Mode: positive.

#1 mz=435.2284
strong (>30%): 186.126 72.082 [C4H10N+] 214.121 116.072 [C5H10NO2+] 107.050 [C7H7O+] 141.103 [C7H13N2O+]
medium (5-30%): 320.162 [C16H22N3O4+] 169.099 [C8H13N2O2+] 70.066 [C4H8N+] 127.088 [C6H11N2O+] 87.056 [C3H7N2O+] 292.168 435.226 [precursor] 329.184 193.100 98.025 [C4H4NO2+] 198.126 247.027 [C12H7O6+] 297.978 172.917
weak (<5%): 242.905 51.057
Best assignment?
Likely formula C21H30N4O6 ([M+H]+, ion C21H31N4O6+). Class: Carboxylic acids and derivatives. This scan alone may not settle the call. (p = 0.87). Retention 254 s.

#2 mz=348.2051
strong (>30%): 169.088 [C9H13O3+] 109.066 [C7H9O+] 242.127 166.074
medium (5-30%): 149.061 [C9H9O2+] 123.082 [C8H11O+] 81.071 [C6H9+] 101.061 [C5H9O2+] 111.045 [C6H7O2+] 187.098 [C9H15O4+] 313.168 [C16H25O6+ (loss of H2O + NH3)] 88.076 331.120 123.045 [C7H7O2+] 167.078 121.103 [C9H13+] 127.076 [C7H11O2+] 331.179 [C16H27O7+ (loss of NH3)]
weak (<5%): 141.092 [C8H13O2+] 218.249 131.089 235.948 97.066 [C6H9O+]
What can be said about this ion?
Likely formula C16H26O7 ([M+NH4]+, ion C16H30NO7+). This scan alone may not settle the call. (p = 0.79). Retention 254 s.

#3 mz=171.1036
strong (>30%): 72.045 89.072 111.082 [C7H11O+ (loss of C2H4O2)] 83.086 [C6H11+ (loss of C3H4O3)] 125.097 [C8H13O+ (loss of CH2O2)] 55.055 [C4H7+]
medium (5-30%): 93.071 [C7H9+ (loss of C2H6O3)] 69.071 [C5H9+] 107.087 [C8H11+ (loss of CH2O2 + H2O)] 148.979 153.092 [C9H13O2+ (loss of H2O)] 89.941 130.968 111.045 [C6H7O2+ (loss of C3H8O)] 107.951 171.102 [precursor]
weak (<5%): 71.930 91.055 81.070 67.055 165.998 97.066 79.054 55.019 80.050
Which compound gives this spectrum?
Likely formula C9H14O3 ([M+H]+, ion C9H15O3+). This scan alone may not settle the call. (p = 0.75). Retention 256 s.

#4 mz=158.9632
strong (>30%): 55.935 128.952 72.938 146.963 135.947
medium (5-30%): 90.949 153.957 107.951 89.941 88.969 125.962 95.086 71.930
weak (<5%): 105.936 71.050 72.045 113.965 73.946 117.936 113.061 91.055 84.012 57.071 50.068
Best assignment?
Reads as inorganic or metal-containing ion. (p = 0.80). Retention 256 s.

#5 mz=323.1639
strong (>30%): 164.072 [C9H10NO2+] 182.083 [C9H12NO3+] 136.077 [C8H10NO+] 124.077 [C7H10NO+]
medium (5-30%): 96.082 [C6H10N+] 81.070 [C6H9+]
weak (<5%): 245.070 271.799
What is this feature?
Tentative composition C16H23N2O5+. This scan alone may not settle the call. (p = 0.76). Retention 257 s.

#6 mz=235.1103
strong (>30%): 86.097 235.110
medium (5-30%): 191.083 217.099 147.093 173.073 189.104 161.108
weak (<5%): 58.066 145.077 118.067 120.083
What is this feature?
Composition C12H15N2O3+; not identified further. This scan alone may not settle the call. Retention 259 s.

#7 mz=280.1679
strong (>30%): 235.110 [C12H15N2O3+ (loss of C2H7N)]
medium (5-30%): 217.099 [C12H13N2O2+ (loss of C2H9NO)] 191.083 [C10H11N2O2+ (loss of C4H11NO)] 147.093 [C9H11N2+] 149.024 [C8H5O3+] 220.063
weak (<5%): 150.028 189.104 101.061 202.051 219.059 55.055 173.071 145.077 118.067 97.066 123.082 161.109 201.048 68.962 63.915
Identity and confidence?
Tentative composition C14H22N3O3+. This scan alone may not settle the call. (p = 0.79). Retention 260 s.

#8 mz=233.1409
strong (>30%): 215.130 [C11H19O4+ (loss of H2O)] 133.102 [C10H13+] 151.113 [C10H15O+ (loss of CH6O4)]
medium (5-30%): 109.103 [C8H13+] 91.055 [C7H7+] 67.055 [C5H7+] 107.087 [C8H11+] 161.097 [C11H13O+ (loss of H8O4)] 81.071 [C6H9+] 119.087 [C9H11+] 148.113 197.119 [C11H17O3+ (loss of 2 H2O)] 105.071 [C8H9+] 95.087 [C7H11+] 179.108 [C11H15O2+ (loss of 3 H2O)] 93.071 [C7H9+] 143.086 [C11H11+ (loss of H10O5)] 83.050 [C5H7O+]
weak (<5%): 110.876 187.052 69.071 [C5H9+] 72.987 55.019 [C3H3O+]
Which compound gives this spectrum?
Likely formula C11H20O5 ([M+H]+, ion C11H21O5+). This scan alone may not settle the call. (p = 0.80). Retention 261 s.
Ranked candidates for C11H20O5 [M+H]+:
  3-hydroxyundecanedioic acid, O=C(O)CCCCCCCC(O)CC(=O)O: 33%
  something else: 67%

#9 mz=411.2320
strong (>30%): 180.104 [C10H14NO2+] 138.093 [C8H12NO+] 274.146 [C16H20NO3+] 107.050 [C7H7O+]
medium (5-30%): 168.104 [C9H14NO2+] 108.082 [C7H10N+] 305.188 411.231 [precursor]
weak (<5%): 120.082 [C8H10N+] 214.124 [C14H16NO+] 162.093 121.090 123.069 79.055 150.093
Identity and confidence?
Likely formula C24H30N2O4 ([M+H]+, ion C24H31N2O4+). This scan alone may not settle the call. (p = 0.82). Retention 261 s.

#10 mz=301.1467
strong (>30%): 107.050 [C7H7O+] 283.135 [C18H19O3+ (loss of H2O)] 123.045 [C7H7O2+] 149.061 [C9H9O2+] 159.082 [C11H11O+]
medium (5-30%): 175.077 [C11H11O2+] 133.066 [C9H9O+] 121.066 [C8H9O+] 163.077 [C10H11O2+] 147.082 [C10H11O+] 255.116 135.082 [C9H11O+] 79.055 [C6H7+] 137.061 [C8H9O2+] 91.055 [C7H7+] 68.998 [C3HO2+] 95.050 [C6H7O+] 177.093 [C11H13O2+]
weak (<5%): 173.099 181.785 103.055 [C8H7+] 200.792 67.055 93.071
Identity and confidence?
Tentative composition C18H21O4+. This scan alone may not settle the call. (p = 0.82). Retention 261 s.

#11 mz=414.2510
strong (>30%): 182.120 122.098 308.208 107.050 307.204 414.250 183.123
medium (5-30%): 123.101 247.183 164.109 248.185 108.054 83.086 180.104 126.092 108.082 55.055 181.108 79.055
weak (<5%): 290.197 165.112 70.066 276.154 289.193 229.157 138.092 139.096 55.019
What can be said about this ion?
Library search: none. No formula scored well. Small ions: 122.098 C8H12N+, 108.082 C7H10N+, 83.086 C6H11+, 79.055 C6H7+, 55.055 C4H7+. Retention 262 s.

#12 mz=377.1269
strong (>30%): 137.025 [C7H5O3+] 149.061 [C9H9O2+] 195.067 [C10H11O4+]
medium (5-30%): 107.050 [C7H7O+] 135.045 [C8H7O2+] 137.061 [C8H9O2+] 121.066 [C8H9O+] 181.051 [C9H9O4+] 153.056 [C8H9O3+] 123.045 [C7H7O2+] 161.061 [C10H9O2+] 203.072 [C12H11O3+] 93.071 [C7H9+] 196.075 164.048 71.013 [C3H3O2+] 341.105 [C19H17O6+ (loss of 2 H2O)] 221.084 151.040 [C8H7O3+] 269.083 [C16H13O4+] 70.066 329.105 [C18H17O6+ (loss of CH4O2)] 91.055 [C7H7+] 311.094 [C18H15O5+ (loss of CH6O3)] 79.055 [C6H7+] 139.040 [C7H7O3+] 189.056 [C11H9O3+] 165.056 [C9H9O3+]
Annotation?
Likely formula C19H20O8 ([M+H]+, ion C19H21O8+). This scan alone may not settle the call. (p = 0.77). Retention 264 s.

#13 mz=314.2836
strong (>30%): 142.124 [C8H16NO+] 314.283 [precursor]
medium (5-30%): 85.066 [C5H9O+] 268.100 57.071 [C4H9+] 114.092 [C6H12NO+] 156.139 [C9H18NO+] 111.045 [C6H7O2+]
weak (<5%): 212.108 230.011 123.045 72.081 283.249 167.066 58.066
Annotation?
Likely formula C17H35N3O2 ([M+H]+, ion C17H36N3O2+). This scan alone may not settle the call. (p = 0.80). Retention 265 s.

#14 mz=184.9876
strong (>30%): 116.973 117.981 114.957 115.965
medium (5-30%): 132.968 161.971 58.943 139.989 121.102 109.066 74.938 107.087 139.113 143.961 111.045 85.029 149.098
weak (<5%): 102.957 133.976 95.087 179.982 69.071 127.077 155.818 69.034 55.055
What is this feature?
Reads as inorganic or metal-containing ion. (p = 0.80). Retention 265 s.

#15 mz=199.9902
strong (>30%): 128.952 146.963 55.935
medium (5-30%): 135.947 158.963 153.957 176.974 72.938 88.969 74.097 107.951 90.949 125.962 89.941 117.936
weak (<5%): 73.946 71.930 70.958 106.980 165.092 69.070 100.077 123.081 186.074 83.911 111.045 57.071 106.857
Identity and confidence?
Reads as inorganic or metal-containing ion. (p = 0.80). Retention 265 s.

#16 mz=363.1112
strong (>30%): 151.041 [C8H7O3+] 149.061 [C9H9O2+]
medium (5-30%): 178.064 196.075 121.066 [C8H9O+] 107.050 [C7H7O+] 135.045 [C8H7O2+] 137.061 [C8H9O2+] 167.072 [C9H11O3+] 79.055 [C6H7+] 153.056 [C8H9O3+] 177.056 [C10H9O3+] 95.050 [C6H7O+] 313.073 [C17H13O6+ (loss of CH6O2)] 195.067 [C10H11O4+] 67.055 [C5H7+] 125.061 [C7H9O2+] 147.045 [C9H7O2+] 146.038
weak (<5%): 81.071 [C6H9+] 165.057 [C9H9O3+] 211.062 [C10H11O5+] 91.055 [C7H7+] 133.030 [C8H5O2+] 71.014 [C3H3O2+] 163.040 [C9H7O3+] 150.068 363.111 [precursor]
What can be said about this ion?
Likely formula C18H18O8 ([M+H]+, ion C18H19O8+). (p = 0.87). Retention 265 s.
Ranked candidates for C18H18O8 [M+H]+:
  COc1cc(C(=O)C(CO)Oc2ccc(C(=O)O)cc2OC)ccc1O (in silico): 18%
  something else: 82%

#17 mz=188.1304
strong (>30%): 111.082 [C7H11O+ (loss of C2H7NO2)] 125.097 [C8H13O+ (loss of CH5NO2)] 153.093 [C9H13O2+ (loss of H2O + NH3)] 83.086 [C6H11+]
medium (5-30%): 69.071 [C5H9+] 93.071 [C7H9+ (loss of C2H9NO3)] 171.103 [C9H15O3+ (loss of NH3)] 55.055 [C4H7+] 107.087 [C8H11+ (loss of CH7NO3)] 169.999 109.067 [C7H9O+ (loss of C2H9NO2)] 51.068
Annotation?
Tentative composition C9H18NO3+. This scan alone may not settle the call. (p = 0.77). Retention 267 s.

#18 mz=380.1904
strong (>30%): 107.050 [C7H7O+] 380.188 [precursor] 274.146 168.104 [C9H14NO2+] 108.082
medium (5-30%): 214.125 [C14H16NO+] 180.104 [C10H14NO2+] 272.130 79.055 [C6H7+] 291.198 273.137 [C13H21O6+] 123.082 [C8H11O+] 86.097 101.061 [C5H9O2+] 81.071 [C6H9+] 109.066 [C7H9O+]
weak (<5%): 107.086 [C8H11+] 55.055 [C4H7+] 167.096 150.093 [C9H12NO+] 67.055 [C5H7+] 211.134 [C12H19O3+] 111.082 [C7H11O+] 97.066 [C6H9O+] 71.050 [C4H7O+] 131.001 163.040 [C9H7O3+] 116.977
Which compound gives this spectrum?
Tentative composition C16H30NO9+. This scan alone may not settle the call. (p = 0.88). Retention 268 s.

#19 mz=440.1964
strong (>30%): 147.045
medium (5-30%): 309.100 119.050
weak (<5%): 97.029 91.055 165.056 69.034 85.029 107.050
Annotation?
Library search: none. Formula candidates: C18H34NO9S+ (score 0.19, explains 100%). Retention 269 s.

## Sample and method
Source: Mus musculus
MS platform: Q Exactive
Dataset: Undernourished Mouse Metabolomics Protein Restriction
